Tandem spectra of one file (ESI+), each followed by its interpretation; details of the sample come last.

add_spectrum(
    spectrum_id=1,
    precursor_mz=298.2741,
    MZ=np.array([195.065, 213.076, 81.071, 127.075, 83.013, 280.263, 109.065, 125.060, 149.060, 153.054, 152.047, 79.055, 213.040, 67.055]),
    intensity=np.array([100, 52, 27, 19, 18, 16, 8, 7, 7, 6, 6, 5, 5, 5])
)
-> Tentative composition C18H36NO2+. Much of the strong signal is not assigned to this ion. Energy setting: 27.5.

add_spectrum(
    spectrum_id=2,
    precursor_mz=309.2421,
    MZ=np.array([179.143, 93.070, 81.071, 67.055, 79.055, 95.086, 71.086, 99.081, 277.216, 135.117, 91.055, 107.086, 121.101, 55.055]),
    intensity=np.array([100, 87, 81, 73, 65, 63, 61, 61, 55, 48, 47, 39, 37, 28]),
    annotation=["C12H19O+ (loss of C7H14O2)", "C7H9+", "C6H9+", "C5H7+", "C6H7+", "C7H11+", "C5H11+", "C6H11O+", "C18H29O2+ (loss of CH4O)", "C10H15+ (loss of C9H18O3)", "C7H7+", "C8H11+", "C9H13+ (loss of C10H20O3)", "C4H7+"]
)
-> Likely the lipid FA 18:3;O methyl ester (C19H32O3, [M+H]+). Energy setting: 27.5.

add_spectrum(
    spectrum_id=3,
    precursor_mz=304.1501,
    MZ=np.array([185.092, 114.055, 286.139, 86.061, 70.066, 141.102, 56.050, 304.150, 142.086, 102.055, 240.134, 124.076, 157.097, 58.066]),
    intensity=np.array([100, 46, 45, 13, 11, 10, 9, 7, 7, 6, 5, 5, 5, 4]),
    annotation=["C8H13N2O3+ (loss of C4H9NO3)", "C5H8NO2+ from *CN1CCC1C(=O)O", "C12H20N3O5+ (loss of H2O)", "C4H8NO+", "C4H8N+", "C7H13N2O+ (loss of C5H9NO5)", "C3H6N+", "precursor", "C7H12NO2+ (loss of C5H10N2O4)", "C4H8NO2+", "C11H18N3O3+ (loss of CH2O2 + H2O)", "C7H10NO+ (loss of C5H12N2O5)", "C7H13N2O2+ (loss of C5H9NO4)", "C3H8N+"]
)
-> Likely Nicotianamine, NC(CCNC(CCN1CCC1C(=O)O)C(=O)O)C(=O)O (C12H21N3O6, [M+H]+). Likely class: Carboxylic acids and derivatives. Energy setting: 27.5.
Possible structures for C12H21N3O6 [M+H]+ (probability): 0.74 Nicotianamine, NC(CCNC(CCN1CCC1C(=O)O)C(=O)O)C(=O)O; 0.26 none of these

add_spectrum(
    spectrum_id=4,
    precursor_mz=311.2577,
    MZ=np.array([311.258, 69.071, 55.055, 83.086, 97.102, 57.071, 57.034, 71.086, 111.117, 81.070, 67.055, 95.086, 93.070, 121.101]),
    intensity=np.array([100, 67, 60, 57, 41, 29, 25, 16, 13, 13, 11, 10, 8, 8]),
    annotation=["precursor", "C5H9+", "C4H7+", "C6H11+", "C7H13+", "C4H9+", "C3H5O+", "C5H11+", "C8H15+", "C6H9+", "C5H7+", "C7H11+", "C7H9+", "C9H13+ (loss of C10H22O3)"]
)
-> Tentatively the lipid MG 16:1 (C19H36O4, [M+H-H2O]+). Energy setting: 27.5.

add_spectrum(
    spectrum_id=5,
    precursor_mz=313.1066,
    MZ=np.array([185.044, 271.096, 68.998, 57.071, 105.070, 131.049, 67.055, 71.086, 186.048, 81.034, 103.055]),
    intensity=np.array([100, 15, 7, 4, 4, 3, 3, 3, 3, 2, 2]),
    annotation=["C8H9O5+ (loss of C10H8)", "C16H15O4+ (loss of C2H2O)", "C3HO2+", "C4H9+", "", "", "", "", "", "", ""]
)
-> Tentative composition C18H17O5+. This spectrum alone may not be enough to confirm it. Energy setting: 27.5.
Possible structures for C18H16O5 [M+H]+ (probability): 0.10 Puerol B, COc1ccc(C2=CC(=O)OC2Cc2ccc(O)cc2)c(O)c1; 0.04 COc1cc(O)ccc1C1=CC(=O)OC1Cc1ccc(O)cc1; 0.86 none of these

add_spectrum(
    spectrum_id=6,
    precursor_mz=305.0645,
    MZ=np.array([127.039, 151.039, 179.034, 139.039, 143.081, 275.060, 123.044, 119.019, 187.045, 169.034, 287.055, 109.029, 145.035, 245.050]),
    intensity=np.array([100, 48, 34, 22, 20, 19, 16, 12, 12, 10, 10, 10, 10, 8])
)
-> Candidate ion formulas, none certain: C15H13O7+ (52% of fragment height); C9H14N4O6P+ (56% of fragment height); C10H14ClN4O5+ (64% of fragment height). The first would be C15H12O7 as [M+H]+. Under C15H13O7+: peaks explained: 287.055 C15H11O6+, 179.034 C9H7O4+, 151.039 C8H7O3+, 139.039 C7H7O3+, 127.039 C6H7O3+, 123.044 C7H7O2+, 109.029 C6H5O2+. Mass differences fit H2O to 287.055. Energy setting: 27.5.

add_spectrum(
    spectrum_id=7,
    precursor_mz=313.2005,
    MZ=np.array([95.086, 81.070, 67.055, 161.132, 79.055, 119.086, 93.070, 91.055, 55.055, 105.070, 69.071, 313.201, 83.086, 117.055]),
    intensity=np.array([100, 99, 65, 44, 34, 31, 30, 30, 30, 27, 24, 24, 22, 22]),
    annotation=["C7H11+", "C6H9+", "C5H7+", "C12H17+ (loss of C5H12O5)", "C6H7+", "C9H11+ (loss of C8H18O5)", "C7H9+", "C7H7+", "C4H7+", "C8H9+", "C5H9+", "precursor", "C6H11+", "C5H9O3+ (loss of C12H20O2)"]
)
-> Tentative composition C17H29O5+. Energy setting: 27.5.

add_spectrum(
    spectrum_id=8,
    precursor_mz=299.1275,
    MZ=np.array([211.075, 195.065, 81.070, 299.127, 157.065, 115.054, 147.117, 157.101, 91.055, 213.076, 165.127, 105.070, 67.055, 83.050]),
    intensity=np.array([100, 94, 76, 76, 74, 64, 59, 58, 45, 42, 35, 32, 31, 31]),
    annotation=["C14H11O2+ (loss of C4H8O2)", "C10H11O4+ (loss of C8H8)", "C6H9+", "precursor", "C11H9O+ (loss of C7H10O3)", "C9H7+ (loss of C9H12O4)", "C11H15+ (loss of C7H4O4)", "C12H13+ (loss of C6H6O4)", "C7H7+", "", "", "C8H9+ (loss of C10H10O4)", "C5H7+", "C5H7O+"]
)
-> Likely formula C18H18O4 ([M+H]+, ion C18H19O4+). Energy setting: 27.5.
Possible structures for C18H18O4 [M+H]+ (probability): 0.18 CC1=C(O)C(C)(C)C(=O)C(=C(O)C=Cc2ccccc2)C1=O; 0.05 CC1=C(O)C(C)(C)C2=C(C(=O)CC(c3ccccc3)O2)C1=O; 0.03 CC1=C(O)C(C)(C)C(=O)C2=C1OC(c1ccccc1)CC2=O; 0.74 none of these

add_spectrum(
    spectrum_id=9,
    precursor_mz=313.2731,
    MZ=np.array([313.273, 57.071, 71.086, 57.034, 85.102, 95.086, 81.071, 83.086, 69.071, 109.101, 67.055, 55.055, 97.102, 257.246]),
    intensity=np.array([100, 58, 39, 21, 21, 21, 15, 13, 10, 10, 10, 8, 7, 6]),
    annotation=["precursor", "C4H9+", "C5H11+", "C3H5O+", "C6H13+", "C7H11+", "C6H9+", "C6H11+", "C5H9+", "C8H13+", "C5H7+", "C4H7+", "C7H13+", ""]
)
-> Likely the lipid MG 16:0 (C19H38O4, [M+H-H2O]+). Energy setting: 27.5.

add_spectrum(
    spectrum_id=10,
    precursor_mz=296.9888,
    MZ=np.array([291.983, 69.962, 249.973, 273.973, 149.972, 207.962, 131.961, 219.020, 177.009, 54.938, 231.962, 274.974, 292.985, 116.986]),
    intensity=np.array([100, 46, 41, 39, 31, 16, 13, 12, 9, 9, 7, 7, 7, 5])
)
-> Likely inorganic or metal-containing ion. Energy setting: 27.5.

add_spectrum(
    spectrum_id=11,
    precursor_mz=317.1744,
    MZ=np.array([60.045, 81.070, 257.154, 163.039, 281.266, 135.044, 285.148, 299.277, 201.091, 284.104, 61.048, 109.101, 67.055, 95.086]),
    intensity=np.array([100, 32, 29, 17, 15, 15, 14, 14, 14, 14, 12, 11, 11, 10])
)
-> Tentative composition C19H25O4+. Energy setting: 27.5.

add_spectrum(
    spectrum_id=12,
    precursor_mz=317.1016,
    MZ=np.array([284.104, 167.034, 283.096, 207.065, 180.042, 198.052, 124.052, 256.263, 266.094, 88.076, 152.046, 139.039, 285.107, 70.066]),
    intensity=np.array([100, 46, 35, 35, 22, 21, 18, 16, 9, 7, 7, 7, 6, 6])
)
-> Likely formula C17H16O6 ([M+H]+, ion C17H17O6+). Energy setting: 27.5.

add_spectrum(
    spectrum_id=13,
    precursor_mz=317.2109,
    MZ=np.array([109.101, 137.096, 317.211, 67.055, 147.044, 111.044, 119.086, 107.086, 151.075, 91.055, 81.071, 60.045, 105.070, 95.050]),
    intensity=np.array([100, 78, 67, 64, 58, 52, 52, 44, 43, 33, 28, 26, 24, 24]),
    annotation=["C8H13+", "C9H13O+ (loss of C11H16O2)", "precursor", "C5H7+", "C9H7O2+ (loss of C11H22O)", "C6H7O2+", "C9H11+ (loss of C11H18O3)", "C8H11+", "C9H11O2+ (loss of C11H18O)", "C7H7+", "C6H9+", "", "C8H9+", "C6H7O+"]
)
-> Likely formula C20H28O3 ([M+H]+, ion C20H29O3+). Energy setting: 27.5.
Possible structures for C20H28O3 [M+H]+ (probability): 0.08 hydroxyretinoate, CC(C=CC1=C(C)C(O)CCC1(C)C)=CC=CC(C)=CC(=O)O; 0.07 CC=CCC1C(=O)C=C(OC(=O)C2C(C=C(C)C)C2(C)C)C1C; 0.85 none of these

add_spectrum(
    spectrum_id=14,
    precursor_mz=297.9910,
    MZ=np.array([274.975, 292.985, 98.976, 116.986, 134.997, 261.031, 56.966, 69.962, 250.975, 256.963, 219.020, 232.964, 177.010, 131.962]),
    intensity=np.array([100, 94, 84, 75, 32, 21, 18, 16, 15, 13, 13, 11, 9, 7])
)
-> Likely inorganic or metal-containing ion. Energy setting: 27.5.

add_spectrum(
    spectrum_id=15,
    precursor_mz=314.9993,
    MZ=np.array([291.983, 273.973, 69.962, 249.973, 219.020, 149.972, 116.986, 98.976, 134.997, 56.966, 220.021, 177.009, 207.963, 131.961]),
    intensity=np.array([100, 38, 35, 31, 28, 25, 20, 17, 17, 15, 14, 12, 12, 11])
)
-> Likely inorganic or metal-containing ion. Energy setting: 27.5.

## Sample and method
Source given for the study: Morella rubra
Acquired on: Q Exactive
Study: Reference metabolome of Morella rubra, several tissues, redundant spectra removed
